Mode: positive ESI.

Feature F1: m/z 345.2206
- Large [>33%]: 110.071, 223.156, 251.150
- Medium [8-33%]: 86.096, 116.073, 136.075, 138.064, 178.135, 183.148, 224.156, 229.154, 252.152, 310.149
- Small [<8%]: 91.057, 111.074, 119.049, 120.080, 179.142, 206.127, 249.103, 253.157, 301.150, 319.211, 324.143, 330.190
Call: Reads as magnesium adduct ion (MgC13H34N2O5Na+). Retention time: 2.8 min.

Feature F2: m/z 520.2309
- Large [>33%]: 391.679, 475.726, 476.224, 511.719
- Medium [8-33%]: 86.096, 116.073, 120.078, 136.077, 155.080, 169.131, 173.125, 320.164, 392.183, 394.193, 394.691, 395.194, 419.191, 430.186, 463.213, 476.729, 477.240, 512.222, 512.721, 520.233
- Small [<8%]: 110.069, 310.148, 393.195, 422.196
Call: Fragments with one fitting formula: 136.077 C8H10NO+, 86.096 C5H12N+. Retention time: 2.8 min.

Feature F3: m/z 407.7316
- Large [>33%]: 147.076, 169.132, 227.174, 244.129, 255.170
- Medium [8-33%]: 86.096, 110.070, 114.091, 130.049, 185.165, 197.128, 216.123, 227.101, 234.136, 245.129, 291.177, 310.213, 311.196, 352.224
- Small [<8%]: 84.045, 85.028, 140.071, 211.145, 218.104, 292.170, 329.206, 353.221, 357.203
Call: Fragments with one fitting formula: 147.076 C5H11N2O3+, 140.071 C7H10NO2+, 86.096 C5H12N+, 85.028 C4H5O2+, 84.045 C4H6NO+. Retention time: 2.8 min.

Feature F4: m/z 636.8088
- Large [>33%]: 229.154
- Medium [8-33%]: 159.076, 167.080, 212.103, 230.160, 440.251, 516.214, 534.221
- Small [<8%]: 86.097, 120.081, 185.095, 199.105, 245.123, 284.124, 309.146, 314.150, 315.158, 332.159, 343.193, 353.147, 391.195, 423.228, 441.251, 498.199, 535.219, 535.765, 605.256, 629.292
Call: Fragments with one fitting formula: 159.076 C6H11N2O3+, 120.081 C8H10N+, 86.097 C5H12N+. Retention time: 2.9 min.

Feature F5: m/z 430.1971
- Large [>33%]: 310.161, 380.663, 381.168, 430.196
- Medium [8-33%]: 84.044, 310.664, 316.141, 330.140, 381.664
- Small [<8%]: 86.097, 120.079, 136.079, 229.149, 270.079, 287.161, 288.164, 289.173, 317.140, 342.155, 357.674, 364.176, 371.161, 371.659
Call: Fragments with one fitting formula: 86.097 C5H12N+, 84.044 C4H6NO+. Retention time: 2.9 min.

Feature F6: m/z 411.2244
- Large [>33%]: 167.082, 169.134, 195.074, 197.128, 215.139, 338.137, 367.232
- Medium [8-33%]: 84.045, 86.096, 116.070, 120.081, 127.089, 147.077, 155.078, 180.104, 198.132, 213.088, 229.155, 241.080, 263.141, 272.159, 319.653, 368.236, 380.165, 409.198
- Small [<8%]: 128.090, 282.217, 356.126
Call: Tentative composition C19H31N4O6+. A better scan would help confirm this. Retention time: 2.9 min.
Peak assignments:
  84.045: C4H6NO+
  86.096: C5H12N+
  116.070: C5H10NO2+
  120.081: C8H10N+
  147.077: C5H11N2O3+
  167.082: C8H11N2O2+
  169.134: C9H17N2O+
  197.128: C10H17N2O2+
  213.088: C9H13N2O4+
  215.139: C10H19N2O3+
  229.155: C11H21N2O3+
  263.141: C17H17N3+•
  272.159: C12H22N3O4+
  282.217: C15H28N3O2+
  367.232: C18H31N4O4+ loss of CO2

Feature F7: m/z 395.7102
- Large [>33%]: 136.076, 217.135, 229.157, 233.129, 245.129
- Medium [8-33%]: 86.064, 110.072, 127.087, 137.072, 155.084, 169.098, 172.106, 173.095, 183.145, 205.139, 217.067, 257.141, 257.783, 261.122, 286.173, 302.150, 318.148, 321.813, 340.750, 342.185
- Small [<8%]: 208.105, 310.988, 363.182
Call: Fragments with one fitting formula: 136.076 C8H10NO+, 127.087 C6H11N2O+. Retention time: 2.9 min.

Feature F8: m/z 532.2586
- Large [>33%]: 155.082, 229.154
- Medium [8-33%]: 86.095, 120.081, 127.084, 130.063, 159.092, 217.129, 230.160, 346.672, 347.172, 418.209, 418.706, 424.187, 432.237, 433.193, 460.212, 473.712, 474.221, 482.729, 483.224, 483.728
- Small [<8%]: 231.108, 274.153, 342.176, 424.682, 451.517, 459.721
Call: Fragments with one fitting formula: 159.092 C10H11N2+, 120.081 C8H10N+. Retention time: 3.0 min.

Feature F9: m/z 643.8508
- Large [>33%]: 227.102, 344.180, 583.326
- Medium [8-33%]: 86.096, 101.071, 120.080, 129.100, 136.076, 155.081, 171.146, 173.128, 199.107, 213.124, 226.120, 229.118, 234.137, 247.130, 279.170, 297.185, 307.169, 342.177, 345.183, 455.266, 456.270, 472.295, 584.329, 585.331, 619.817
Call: Fragments with one fitting formula: 136.076 C8H10NO+, 101.071 C4H9N2O+, 86.096 C5H12N+. Retention time: 3.0 min.

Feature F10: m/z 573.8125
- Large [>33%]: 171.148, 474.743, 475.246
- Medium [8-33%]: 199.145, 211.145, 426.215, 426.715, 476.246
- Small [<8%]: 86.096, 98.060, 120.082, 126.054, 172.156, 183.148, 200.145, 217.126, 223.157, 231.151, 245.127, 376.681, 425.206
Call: Fragments with one fitting formula: 98.060 C5H8NO+, 86.096 C5H12N+. Retention time: 3.1 min.

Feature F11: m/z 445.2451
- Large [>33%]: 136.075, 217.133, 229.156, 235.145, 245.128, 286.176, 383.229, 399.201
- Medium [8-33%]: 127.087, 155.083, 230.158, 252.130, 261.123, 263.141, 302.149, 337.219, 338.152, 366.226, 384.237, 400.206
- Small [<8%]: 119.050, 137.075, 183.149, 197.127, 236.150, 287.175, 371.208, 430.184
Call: Neutral losses: C2H6O to 399.201. Fragments with one fitting formula: 127.087 C6H11N2O+. Retention time: 3.1 min.

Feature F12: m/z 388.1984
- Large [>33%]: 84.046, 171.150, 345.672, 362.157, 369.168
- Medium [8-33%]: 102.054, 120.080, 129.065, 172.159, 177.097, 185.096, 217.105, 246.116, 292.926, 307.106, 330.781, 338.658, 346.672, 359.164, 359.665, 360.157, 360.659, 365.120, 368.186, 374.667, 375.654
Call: Fragments with one fitting formula: 171.150 C9H19N2O+, 129.065 C5H9N2O2+, 102.054 C4H8NO2+. Retention time: 3.1 min.

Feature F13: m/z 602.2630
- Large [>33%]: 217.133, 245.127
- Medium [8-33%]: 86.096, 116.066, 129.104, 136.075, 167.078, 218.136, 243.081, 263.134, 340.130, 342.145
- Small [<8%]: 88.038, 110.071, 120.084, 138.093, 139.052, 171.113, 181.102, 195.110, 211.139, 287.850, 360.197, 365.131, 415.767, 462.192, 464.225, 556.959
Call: C29H40N5O7S+; most likely C29H39N5O7S as [M+H]+. No structure assigned. A better scan would help confirm this. Retention time: 3.2 min.
Peak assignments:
  86.096: C5H12N+
  110.071: C5H8N3+
  120.084: C5H14NS+
  136.075: C8H10NO+
  171.113: C8H15N2O2+
  181.102: C14H13+
  217.133: C13H17N2O+
  243.081: C18H11O+
  365.131: C21H21N2O2S+
Candidates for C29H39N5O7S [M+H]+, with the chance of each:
  CSCCC(NC(=O)C1CCC(=O)N1)C(=O)N1CCCC1C(=O)NC(Cc1ccccc1)C(=O)N1CCCC1C(=O)O (in silico), p=0.18
  other, p=0.82

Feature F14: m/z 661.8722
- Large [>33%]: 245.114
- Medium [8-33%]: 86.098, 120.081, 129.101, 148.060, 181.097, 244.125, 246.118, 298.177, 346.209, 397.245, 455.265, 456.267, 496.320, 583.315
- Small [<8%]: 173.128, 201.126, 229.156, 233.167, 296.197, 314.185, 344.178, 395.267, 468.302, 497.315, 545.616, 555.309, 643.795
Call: Fragments with one fitting formula: 120.081 C8H10N+. Retention time: 3.2 min.

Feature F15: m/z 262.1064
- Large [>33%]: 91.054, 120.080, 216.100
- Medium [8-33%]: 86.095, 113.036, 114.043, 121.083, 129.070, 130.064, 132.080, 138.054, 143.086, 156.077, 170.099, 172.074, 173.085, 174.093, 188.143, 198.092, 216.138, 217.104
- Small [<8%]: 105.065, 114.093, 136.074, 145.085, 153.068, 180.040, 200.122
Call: Tentative composition C14H16NO4+. A better scan would help confirm this. Retention time: 3.3 min.
Peak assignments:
  91.054: C7H7+
  120.080: C8H10N+
  129.070: C10H9+
  132.080: C9H10N+
  138.054: C7H8NO2+
  143.086: C11H11+
  173.085: C11H11NO+•
  198.092: C13H12NO+ loss of CH2O2 + H2O

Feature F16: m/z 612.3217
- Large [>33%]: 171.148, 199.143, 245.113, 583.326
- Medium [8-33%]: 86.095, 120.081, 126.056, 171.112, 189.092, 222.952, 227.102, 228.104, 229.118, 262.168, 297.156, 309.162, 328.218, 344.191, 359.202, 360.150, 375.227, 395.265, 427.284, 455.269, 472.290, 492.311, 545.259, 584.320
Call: Fragments with one fitting formula: 120.081 C8H10N+. Retention time: 3.3 min.

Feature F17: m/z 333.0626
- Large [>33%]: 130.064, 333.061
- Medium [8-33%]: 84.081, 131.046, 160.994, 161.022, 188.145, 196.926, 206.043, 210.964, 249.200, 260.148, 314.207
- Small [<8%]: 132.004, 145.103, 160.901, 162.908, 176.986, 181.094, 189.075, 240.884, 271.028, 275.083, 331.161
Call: Fragments with one fitting formula: 130.064 C9H8N+, 84.081 C5H10N+. Retention time: 3.4 min.

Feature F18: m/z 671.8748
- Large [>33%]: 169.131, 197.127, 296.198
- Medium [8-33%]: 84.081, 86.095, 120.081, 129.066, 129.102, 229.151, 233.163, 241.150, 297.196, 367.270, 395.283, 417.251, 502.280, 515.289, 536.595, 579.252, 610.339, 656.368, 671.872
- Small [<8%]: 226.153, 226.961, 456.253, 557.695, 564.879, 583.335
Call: Fragments with one fitting formula: 120.081 C8H10N+, 84.081 C5H10N+. Retention time: 3.4 min.

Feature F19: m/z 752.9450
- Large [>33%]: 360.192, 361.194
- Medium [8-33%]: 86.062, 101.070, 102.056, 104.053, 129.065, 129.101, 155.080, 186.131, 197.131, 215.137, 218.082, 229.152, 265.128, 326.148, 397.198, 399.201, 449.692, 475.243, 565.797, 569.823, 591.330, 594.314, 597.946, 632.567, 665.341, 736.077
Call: Fragments with one fitting formula: 129.065 C5H9N2O2+, 101.070 C4H9N2O+. Retention time: 3.4 min.

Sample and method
Organism: Gardnerella vaginalis
Mass spectrometer: maXis
Preparation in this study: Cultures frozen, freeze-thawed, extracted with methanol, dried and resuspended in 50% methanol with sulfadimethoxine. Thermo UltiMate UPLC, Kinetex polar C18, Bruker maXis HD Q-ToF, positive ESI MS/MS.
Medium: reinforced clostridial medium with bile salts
Material: bacterial culture
Extract: methanol
Time: 72 h anaerobic incubation
Method: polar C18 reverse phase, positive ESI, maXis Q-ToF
Strain: Gardnerella vaginalis JCP8151B
Project: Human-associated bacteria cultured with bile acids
